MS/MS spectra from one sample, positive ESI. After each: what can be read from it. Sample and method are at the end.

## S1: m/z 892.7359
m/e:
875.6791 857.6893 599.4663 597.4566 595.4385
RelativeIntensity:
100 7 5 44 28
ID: Best ion formula, uncertain: C57H98NO6+. Much of the strong signal is not assigned to this ion. It comes off at 26.0 min.

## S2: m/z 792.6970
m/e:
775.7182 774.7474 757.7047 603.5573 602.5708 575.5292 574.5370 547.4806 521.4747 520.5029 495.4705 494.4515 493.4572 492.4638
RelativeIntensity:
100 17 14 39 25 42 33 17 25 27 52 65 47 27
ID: Best ion formula, uncertain: C49H92NO6+. What was isolated is the M+2 isotope of that ion. It comes off at 26.1 min.

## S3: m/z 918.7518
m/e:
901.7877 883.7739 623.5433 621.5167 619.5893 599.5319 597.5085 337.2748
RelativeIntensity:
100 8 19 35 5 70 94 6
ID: Best ion formula, uncertain: C59H100NO6+. It comes off at 26.3 min.

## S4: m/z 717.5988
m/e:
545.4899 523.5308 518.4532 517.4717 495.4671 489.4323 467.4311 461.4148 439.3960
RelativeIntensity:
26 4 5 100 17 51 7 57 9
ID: Ion formula C43H82NaO6+; adduct and structure open. This scan alone may not settle the call. It comes off at 25.9 min.

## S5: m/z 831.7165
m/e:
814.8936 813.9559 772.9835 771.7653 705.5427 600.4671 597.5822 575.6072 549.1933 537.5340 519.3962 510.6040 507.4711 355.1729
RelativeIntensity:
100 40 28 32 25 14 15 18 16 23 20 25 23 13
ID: Best ion formula, uncertain: C51H95N2O6+. Another ion of the same compound would help confirm this. It comes off at 26.3 min.

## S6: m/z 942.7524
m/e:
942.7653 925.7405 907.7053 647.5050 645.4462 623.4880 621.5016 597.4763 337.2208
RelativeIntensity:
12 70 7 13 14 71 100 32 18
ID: Best ion formula, uncertain: C61H100NO6+. It comes off at 26.1 min.

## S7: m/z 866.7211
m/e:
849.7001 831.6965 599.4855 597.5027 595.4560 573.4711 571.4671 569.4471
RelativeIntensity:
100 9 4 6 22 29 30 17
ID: Best ion formula, uncertain: C55H96NO6+. This scan alone may not settle the call. It comes off at 26.0 min.

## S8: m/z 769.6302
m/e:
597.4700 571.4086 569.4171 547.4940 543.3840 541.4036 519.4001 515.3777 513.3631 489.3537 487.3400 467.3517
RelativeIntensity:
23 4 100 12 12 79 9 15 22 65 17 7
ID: Best ion formula, uncertain: C47H86NaO6+. This scan alone may not settle the call. It comes off at 26.0 min.

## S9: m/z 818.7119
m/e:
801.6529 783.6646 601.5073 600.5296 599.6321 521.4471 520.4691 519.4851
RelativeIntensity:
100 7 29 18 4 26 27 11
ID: Best ion formula, uncertain: C51H94NO6+. What was isolated is the M+2 isotope of that ion. It comes off at 26.2 min.

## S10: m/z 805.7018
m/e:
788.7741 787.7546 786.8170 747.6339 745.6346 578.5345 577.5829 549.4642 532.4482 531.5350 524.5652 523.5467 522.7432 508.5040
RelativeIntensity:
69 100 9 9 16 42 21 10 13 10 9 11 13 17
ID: Best ion formula, uncertain: C49H93N2O6+. Another ion of the same compound would help confirm this. It comes off at 26.0 min.

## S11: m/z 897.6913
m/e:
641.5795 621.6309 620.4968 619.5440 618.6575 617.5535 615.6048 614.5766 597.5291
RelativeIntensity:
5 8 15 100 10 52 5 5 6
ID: C57H94NaO6+; most likely C57H94O6 as [M+Na]+. No structure assigned. This scan alone may not settle the call. It comes off at 26.0 min.

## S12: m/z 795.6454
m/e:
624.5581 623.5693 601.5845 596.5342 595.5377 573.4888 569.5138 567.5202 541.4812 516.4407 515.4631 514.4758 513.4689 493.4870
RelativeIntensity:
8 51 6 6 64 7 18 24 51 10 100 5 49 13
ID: Best ion formula, uncertain: C49H88NaO6+. This scan alone may not settle the call. It comes off at 26.1 min.

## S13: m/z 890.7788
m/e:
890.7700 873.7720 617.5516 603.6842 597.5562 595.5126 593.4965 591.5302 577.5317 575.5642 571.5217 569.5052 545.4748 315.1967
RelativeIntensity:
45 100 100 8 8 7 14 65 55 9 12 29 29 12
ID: Best ion formula, uncertain: C55H104NO7+. This scan alone may not settle the call. It comes off at 25.9 min.

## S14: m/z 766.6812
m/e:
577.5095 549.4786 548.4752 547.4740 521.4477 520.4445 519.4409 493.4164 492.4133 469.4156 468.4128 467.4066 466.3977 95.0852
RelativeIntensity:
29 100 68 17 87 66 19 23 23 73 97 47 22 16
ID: Best ion formula, uncertain: C47H90NO6+. What was isolated is the M+2 isotope of that ion. It comes off at 26.0 min.

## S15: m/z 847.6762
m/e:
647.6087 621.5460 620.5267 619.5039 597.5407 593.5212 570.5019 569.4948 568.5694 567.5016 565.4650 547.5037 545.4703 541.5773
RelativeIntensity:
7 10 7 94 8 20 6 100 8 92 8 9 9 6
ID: Best ion formula, uncertain: C53H92NaO6+. It comes off at 26.3 min.

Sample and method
Source: Homo sapiens
Instrument: LTQ Velos ETD
Sample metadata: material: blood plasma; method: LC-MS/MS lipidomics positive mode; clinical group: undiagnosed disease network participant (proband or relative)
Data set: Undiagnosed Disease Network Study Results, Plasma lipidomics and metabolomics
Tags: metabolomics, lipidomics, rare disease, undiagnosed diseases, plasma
